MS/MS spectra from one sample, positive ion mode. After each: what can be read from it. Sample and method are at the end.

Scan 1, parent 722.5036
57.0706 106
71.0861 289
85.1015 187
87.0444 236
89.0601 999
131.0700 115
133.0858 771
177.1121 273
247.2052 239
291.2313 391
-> Fragment formulas: 291.2313 C19H31O2+, 133.0858 C6H13O3+, 89.0601 C4H9O2+, 71.0861 C5H11+. [M+NH4]+ of C37H68O12; a weak lead is CCCCCCCCCc1ccc(OCCOCCOCCOCCOCCOCCOCCOCCOCCOCCOCCO)cc1 or something close to it. Likely class: Phenol ethers. Confidence 0.52. Retention 507 s.
Candidates for C37H68O12 [M+NH4]+, with the chance of each: CCCCCCCCCc1ccc(OCCOCCOCCOCCOCCOCCOCCOCCOCCOCCOCCO)cc1 (37%); CCCCCCC(C)(C)c1ccc(OCCOCCOCCOCCOCCOCCOCCOCCOCCOCCOCCO)cc1 (11%); CCC(C)CCC(CC)c1ccc(OCCOCCOCCOCCOCCOCCOCCOCCOCCOCCOCCO)cc1 (6%); other (46%)

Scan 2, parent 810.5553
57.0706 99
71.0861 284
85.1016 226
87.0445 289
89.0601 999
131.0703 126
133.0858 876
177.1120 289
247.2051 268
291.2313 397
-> [M+NH4]+ of C41H76O14; a weak lead is CCCCCCCCCc1ccc(OCCOCCOCCOCCOCCOCCOCCOCCOCCOCCOCCOCCOCCO)cc1 or something close to it. Confidence 0.52. Retention 504 s.
Candidates for C41H76O14 [M+NH4]+, with the chance of each: CCCCCCCCCc1ccc(OCCOCCOCCOCCOCCOCCOCCOCCOCCOCCOCCOCCOCCO)cc1 (23%); CCCCCCC(C)(C)c1ccc(OCCOCCOCCOCCOCCOCCOCCOCCOCCOCCOCCOCCOCCO)cc1 (5%); CCC(C)CCC(CC)c1ccc(OCCOCCOCCOCCOCCOCCOCCOCCOCCOCCOCCOCCOCCO)cc1 (5%); CCCCCC(C)(CC)c1ccc(OCCOCCOCCOCCOCCOCCOCCOCCOCCOCCOCCOCCOCCO)cc1 (3%); other (64%)

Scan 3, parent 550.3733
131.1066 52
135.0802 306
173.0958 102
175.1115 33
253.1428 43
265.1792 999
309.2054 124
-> Fragments: 265.1792 C16H25O3+, 135.0802 C9H11O+. Tentatively CCCCOCCOCC(O)COc1ccc(C(C)(C)c2ccc(OCC(O)COCCCC)cc2)cc1 (C31H48O7, [M+NH4]+). Likely class: Benzene and substituted derivatives. Confidence 0.65. Retention 502 s.
Candidates for C31H48O7 [M+NH4]+, with the chance of each: CCCCOCCOCC(O)COc1ccc(C(C)(C)c2ccc(OCC(O)COCCCC)cc2)cc1 (65%); CC(C)COCCOCC(O)COc1ccc(C(C)(C)c2ccc(OCC(O)COCC(C)C)cc2)cc1 (in silico) (3%); other (32%)

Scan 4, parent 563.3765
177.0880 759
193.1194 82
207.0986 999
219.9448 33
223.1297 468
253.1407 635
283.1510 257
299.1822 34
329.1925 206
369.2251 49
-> Formula candidates: C27H56NaO10+, score 0.33. Retention 512 s.

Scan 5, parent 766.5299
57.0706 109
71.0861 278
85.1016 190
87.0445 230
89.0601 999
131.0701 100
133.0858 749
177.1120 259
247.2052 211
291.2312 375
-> [M+NH4]+ of C39H72O13; a weak lead is CCCCCCCCCc1ccc(OCCOCCOCCOCCOCCOCCOCCOCCOCCOCCOCCOCCO)cc1 or something close to it. Confidence 0.52. Retention 506 s.
Candidates for C39H72O13 [M+NH4]+, with the chance of each: CCCCCCCCCc1ccc(OCCOCCOCCOCCOCCOCCOCCOCCOCCOCCOCCOCCO)cc1 (33%); CCCCCCC(C)(C)c1ccc(OCCOCCOCCOCCOCCOCCOCCOCCOCCOCCOCCOCCO)cc1 (4%); other (63%)

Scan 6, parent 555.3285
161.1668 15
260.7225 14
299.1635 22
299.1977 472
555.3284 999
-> Tentatively CCCCOCCOCC(O)COc1ccc(C(C)(C)c2ccc(OCC(O)COCCCC)cc2)cc1 (C31H48O7, [M+Na]+). Likely class: Benzene and substituted derivatives. Another ion of the same compound would help confirm this. Confidence 0.59. Retention 503 s.

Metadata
Sample origin: Verbascum thapsus
Mass spectrometer: Orbitrap Fusion
This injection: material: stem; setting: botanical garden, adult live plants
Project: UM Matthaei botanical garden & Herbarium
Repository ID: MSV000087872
